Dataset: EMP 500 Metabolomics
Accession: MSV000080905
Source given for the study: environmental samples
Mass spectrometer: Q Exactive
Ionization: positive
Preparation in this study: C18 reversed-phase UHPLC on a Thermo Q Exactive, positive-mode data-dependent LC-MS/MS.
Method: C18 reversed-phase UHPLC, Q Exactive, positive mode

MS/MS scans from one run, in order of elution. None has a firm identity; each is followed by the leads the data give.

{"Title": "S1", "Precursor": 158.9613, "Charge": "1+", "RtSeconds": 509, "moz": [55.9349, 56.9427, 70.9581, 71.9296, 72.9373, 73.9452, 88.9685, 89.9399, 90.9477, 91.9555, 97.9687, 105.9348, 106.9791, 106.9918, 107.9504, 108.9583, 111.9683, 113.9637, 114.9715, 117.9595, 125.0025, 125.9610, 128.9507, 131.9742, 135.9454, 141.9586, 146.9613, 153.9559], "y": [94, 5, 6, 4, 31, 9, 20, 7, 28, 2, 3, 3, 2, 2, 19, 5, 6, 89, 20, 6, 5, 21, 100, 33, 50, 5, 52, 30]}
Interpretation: Reads as inorganic or metal-containing ion. Confidence 0.80.

{"Title": "S2", "Precursor": 371.2300, "Charge": "1+", "RtSeconds": 509, "moz": [73.0286, 87.0441, 89.0597, 107.0703, 133.0859, 177.1120, 327.2008, 371.2270], "y": [7, 6, 100, 3, 55, 13, 7, 3], "annotation": ["C3H5O2+", "C4H7O2+", "C4H9O2+", "", "", "C8H17O4+", "C14H31O8+", "precursor"]}
Interpretation: Likely Octaethylene glycol, OCCOCCOCCOCCOCCOCCOCCOCCO or a close isomer (C16H34O9, [M+H]+). Confidence 0.77.
Candidates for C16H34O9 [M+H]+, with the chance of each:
- 0.33 Octaethylene glycol, OCCOCCOCCOCCOCCOCCOCCOCCO
- 0.67 not listed

{"Title": "S3", "Precursor": 239.1487, "Charge": "1+", "RtSeconds": 510, "moz": [73.0286, 73.0650, 87.0441, 89.0598, 107.0702, 109.0284, 117.0911, 133.0859, 151.0965, 168.9584, 170.9741, 174.9688, 177.1123, 186.9689, 195.1228, 198.9687, 215.9719, 216.9796, 223.1538, 234.9897, 239.1490], "y": [8, 3, 3, 100, 3, 2, 4, 39, 4, 16, 2, 2, 4, 7, 12, 3, 9, 9, 3, 4, 6], "annotation": ["C3H5O2+", "", "", "C4H9O2+", "", "", "", "", "", "", "", "", "C8H17O4+", "", "C8H19O5+", "", "", "", "", "", "precursor"]}
Interpretation: Tentatively pentaethylene glycol, OCCOCCOCCOCCOCCO or a related isomer (C10H22O6, [M+H]+). Likely class: Organooxygen compounds. Confidence 0.65.
Candidates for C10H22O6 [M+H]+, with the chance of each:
- 0.43 pentaethylene glycol, OCCOCCOCCOCCOCCO
- 0.03 2-[2-[1-[2-(2-hydroxyethoxy)ethoxy]ethoxy]ethoxy]ethanol, CC(OCCOCCO)OCCOCCO
- 0.54 not listed

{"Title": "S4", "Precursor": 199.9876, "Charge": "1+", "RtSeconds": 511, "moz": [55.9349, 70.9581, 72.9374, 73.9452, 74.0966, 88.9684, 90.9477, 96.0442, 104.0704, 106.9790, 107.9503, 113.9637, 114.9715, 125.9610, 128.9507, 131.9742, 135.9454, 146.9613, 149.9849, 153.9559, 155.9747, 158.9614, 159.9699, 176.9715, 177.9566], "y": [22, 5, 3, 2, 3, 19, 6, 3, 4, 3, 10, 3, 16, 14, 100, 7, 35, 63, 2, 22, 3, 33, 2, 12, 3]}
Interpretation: Reads as inorganic or metal-containing ion. Confidence 0.80.

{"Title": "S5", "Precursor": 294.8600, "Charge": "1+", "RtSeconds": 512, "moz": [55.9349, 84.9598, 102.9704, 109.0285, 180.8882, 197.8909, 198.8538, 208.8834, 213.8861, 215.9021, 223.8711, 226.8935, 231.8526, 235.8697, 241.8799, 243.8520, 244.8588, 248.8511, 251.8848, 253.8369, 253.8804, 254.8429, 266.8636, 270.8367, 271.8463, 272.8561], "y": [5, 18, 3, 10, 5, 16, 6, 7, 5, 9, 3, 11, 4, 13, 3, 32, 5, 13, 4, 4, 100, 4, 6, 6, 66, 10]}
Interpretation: Reads as inorganic or metal-containing ion. Confidence 0.80.

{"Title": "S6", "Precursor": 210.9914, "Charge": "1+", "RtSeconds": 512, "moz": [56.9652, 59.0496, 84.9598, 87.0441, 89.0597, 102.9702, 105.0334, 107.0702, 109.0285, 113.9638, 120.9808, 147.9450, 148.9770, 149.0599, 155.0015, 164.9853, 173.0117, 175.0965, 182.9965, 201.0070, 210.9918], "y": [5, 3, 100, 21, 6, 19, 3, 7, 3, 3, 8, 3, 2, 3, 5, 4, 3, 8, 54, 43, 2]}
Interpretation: Reads as inorganic or metal-containing ion. This scan alone may not settle the call. Confidence 0.78.

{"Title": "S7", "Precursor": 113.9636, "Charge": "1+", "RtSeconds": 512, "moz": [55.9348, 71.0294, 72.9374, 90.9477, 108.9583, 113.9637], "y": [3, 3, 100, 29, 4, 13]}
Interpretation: Reads as iron adduct ion (FeC2H4NO+). Confidence 0.97.

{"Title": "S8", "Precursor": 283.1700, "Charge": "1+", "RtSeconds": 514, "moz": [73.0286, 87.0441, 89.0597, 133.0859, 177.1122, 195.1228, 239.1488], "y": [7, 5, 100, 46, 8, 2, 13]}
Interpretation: By mass alone: 89.0597 C4H9O2+, 87.0441 C4H7O2+, 73.0286 C3H5O2+.

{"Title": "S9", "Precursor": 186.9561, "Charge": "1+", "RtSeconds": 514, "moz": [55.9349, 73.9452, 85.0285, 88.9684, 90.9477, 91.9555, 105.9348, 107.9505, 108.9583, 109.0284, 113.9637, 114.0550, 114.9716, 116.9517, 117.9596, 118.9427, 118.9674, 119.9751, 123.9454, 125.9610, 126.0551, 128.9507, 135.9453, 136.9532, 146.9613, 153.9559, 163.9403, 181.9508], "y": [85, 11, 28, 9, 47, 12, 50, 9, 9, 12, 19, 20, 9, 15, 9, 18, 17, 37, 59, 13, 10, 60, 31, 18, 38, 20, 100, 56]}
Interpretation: Reads as inorganic or metal-containing ion. Confidence 0.80.

{"Title": "S10", "Precursor": 311.1700, "Charge": "1+", "RtSeconds": 515, "moz": [73.0287, 84.9598, 87.0441, 89.0597, 107.0699, 113.9638, 131.9742, 133.0859, 141.9587, 159.9694, 177.1121, 239.1492, 283.1753], "y": [75, 5, 7, 100, 2, 18, 5, 45, 24, 27, 10, 8, 5], "annotation": ["C3H5O2+", "", "C4H7O2+", "C4H9O2+", "", "", "", "", "", "", "C8H17O4+", "C10H23O6+", "C12H27O7+"]}
Interpretation: Tentatively O=COCCOCCOCCOCCOCCOCCO or a related isomer (C13H26O8, [M+H]+). Confidence 0.52.
Candidates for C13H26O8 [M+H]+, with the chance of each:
- 0.40 O=COCCOCCOCCOCCOCCOCCO
- 0.03 O=C(O)CCOCCOCCOCCOCCOCCO
- 0.57 not listed

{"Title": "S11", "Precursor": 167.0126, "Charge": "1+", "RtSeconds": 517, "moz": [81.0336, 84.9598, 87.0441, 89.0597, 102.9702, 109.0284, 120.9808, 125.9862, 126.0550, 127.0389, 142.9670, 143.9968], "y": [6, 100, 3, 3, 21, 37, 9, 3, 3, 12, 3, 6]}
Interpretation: Reads as calcium adduct ion (CaC5H7N2O2+). Confidence 0.61.

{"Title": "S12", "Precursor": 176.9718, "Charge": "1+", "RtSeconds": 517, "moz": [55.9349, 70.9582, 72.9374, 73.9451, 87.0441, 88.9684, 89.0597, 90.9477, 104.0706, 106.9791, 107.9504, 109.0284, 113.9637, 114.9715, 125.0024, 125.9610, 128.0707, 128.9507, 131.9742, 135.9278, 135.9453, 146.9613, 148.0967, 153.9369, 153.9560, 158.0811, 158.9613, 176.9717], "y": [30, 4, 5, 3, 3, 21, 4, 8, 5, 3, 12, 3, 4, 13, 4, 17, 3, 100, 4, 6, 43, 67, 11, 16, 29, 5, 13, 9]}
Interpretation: Reads as inorganic or metal-containing ion. Confidence 0.80.

{"Title": "S13", "Precursor": 223.1540, "Charge": "1+", "RtSeconds": 518, "moz": [73.0287, 73.0650, 84.9598, 89.0597, 107.0703, 109.0285, 113.9636, 117.0910, 131.9742, 132.9584, 133.0859, 137.9643, 141.9587, 149.0234, 151.0967, 155.9746, 156.9826, 159.9461, 159.9690, 166.9631, 174.9932, 177.1117, 177.9563, 182.9967, 195.1225, 200.9723, 201.0047, 223.1537], "y": [63, 60, 4, 100, 4, 4, 8, 50, 3, 3, 28, 5, 7, 3, 2, 25, 11, 2, 8, 2, 5, 3, 13, 3, 5, 21, 3, 5], "annotation": ["C3H5O2+", "C4H9O+", "", "C4H9O2+", "", "", "", "C6H13O2+", "", "", "", "", "", "", "", "", "", "", "", "", "", "", "", "", "C8H19O5+", "", "", "precursor"]}
Interpretation: Tentatively 3,6,9,12-Tetraoxatetradecan-1-ol, CCOCCOCCOCCOCCO or a related isomer (C10H22O5, [M+H]+). Confidence 0.51.
Candidates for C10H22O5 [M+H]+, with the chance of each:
- 0.43 3,6,9,12-Tetraoxatetradecan-1-ol, CCOCCOCCOCCOCCO
- 0.57 not listed

{"Title": "S14", "Precursor": 432.2801, "Charge": "1+", "RtSeconds": 518, "moz": [87.0441, 89.0598, 107.0700, 133.0859, 177.1123, 221.1384, 415.2539], "y": [6, 100, 3, 62, 17, 2, 11], "annotation": ["C4H7O2+", "C4H9O2+", "", "", "C8H17O4+", "", "C18H39O10+"]}
Interpretation: Likely Nonaethylene glycol, OCCOCCOCCOCCOCCOCCOCCOCCOCCO (C18H38O10, [M+NH4]+). Likely class: Organooxygen compounds. Confidence 0.88.
Candidates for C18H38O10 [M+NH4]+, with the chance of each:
- 0.88 Nonaethylene glycol, OCCOCCOCCOCCOCCOCCOCCOCCOCCO
- 0.12 not listed

{"Title": "S15", "Precursor": 459.2794, "Charge": "1+", "RtSeconds": 518, "moz": [73.0286, 87.0441, 89.0598, 107.0704, 131.0702, 133.0859, 177.1121, 447.3471], "y": [8, 7, 100, 2, 2, 58, 14, 3], "annotation": ["C3H5O2+", "C4H7O2+", "C4H9O2+", "", "", "", "C8H17O4+", ""]}
Interpretation: Likely decaethylene glycol, OCCOCCOCCOCCOCCOCCOCCOCCOCCOCCO or a close isomer (C20H42O11, [M+H]+). Likely class: Organooxygen compounds. Confidence 0.88.
Candidates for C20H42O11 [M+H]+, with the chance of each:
- 0.46 decaethylene glycol, OCCOCCOCCOCCOCCOCCOCCOCCOCCOCCO
- 0.54 not listed

{"Title": "S16", "Precursor": 151.0963, "Charge": "1+", "RtSeconds": 519, "moz": [74.9311, 86.0603, 89.0597, 90.0631, 92.9001, 100.0243, 105.0034, 107.0703, 108.0385, 118.0348, 122.0193, 128.0191, 133.0858, 133.9268, 151.0964], "y": [3, 2, 100, 3, 12, 7, 3, 3, 3, 2, 2, 13, 2, 6, 2], "annotation": ["", "", "C4H9O2+", "", "", "", "", "", "", "", "", "", "", "", "precursor"]}
Interpretation: Tentatively Triethylene glycol, OCCOCCOCCO or a related isomer (C6H14O4, [M+H]+). Confidence 0.51.
Candidates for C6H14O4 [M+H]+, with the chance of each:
- 0.47 Triethylene glycol, OCCOCCOCCO
- 0.53 not listed

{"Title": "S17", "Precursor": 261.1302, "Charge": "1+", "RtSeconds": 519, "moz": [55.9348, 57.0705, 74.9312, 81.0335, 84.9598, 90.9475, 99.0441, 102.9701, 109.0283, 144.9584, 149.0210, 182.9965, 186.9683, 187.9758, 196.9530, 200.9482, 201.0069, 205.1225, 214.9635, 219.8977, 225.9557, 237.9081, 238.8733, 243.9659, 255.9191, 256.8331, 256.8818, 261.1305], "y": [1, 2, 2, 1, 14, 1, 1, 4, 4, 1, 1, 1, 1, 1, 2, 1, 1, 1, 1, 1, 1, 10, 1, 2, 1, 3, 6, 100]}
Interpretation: The ion is C10H22NaO6+. This ion alone may not settle the call.

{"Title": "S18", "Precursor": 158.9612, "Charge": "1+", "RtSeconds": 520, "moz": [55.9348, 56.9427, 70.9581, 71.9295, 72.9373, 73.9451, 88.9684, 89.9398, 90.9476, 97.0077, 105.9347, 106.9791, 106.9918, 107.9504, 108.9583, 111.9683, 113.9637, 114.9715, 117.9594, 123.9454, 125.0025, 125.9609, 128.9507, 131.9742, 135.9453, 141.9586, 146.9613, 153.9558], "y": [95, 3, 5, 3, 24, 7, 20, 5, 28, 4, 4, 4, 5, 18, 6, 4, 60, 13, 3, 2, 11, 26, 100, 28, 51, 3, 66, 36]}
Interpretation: Reads as inorganic or metal-containing ion. Confidence 0.80.

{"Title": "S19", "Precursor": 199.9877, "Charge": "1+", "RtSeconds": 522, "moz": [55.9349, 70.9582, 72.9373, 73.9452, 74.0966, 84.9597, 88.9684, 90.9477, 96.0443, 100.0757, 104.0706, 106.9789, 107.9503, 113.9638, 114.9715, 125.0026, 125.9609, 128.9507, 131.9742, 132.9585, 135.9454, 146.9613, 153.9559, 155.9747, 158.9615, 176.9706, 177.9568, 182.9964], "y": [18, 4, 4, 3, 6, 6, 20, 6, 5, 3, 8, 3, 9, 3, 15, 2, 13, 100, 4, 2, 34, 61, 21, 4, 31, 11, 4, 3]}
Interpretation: Reads as inorganic or metal-containing ion. Confidence 0.80.
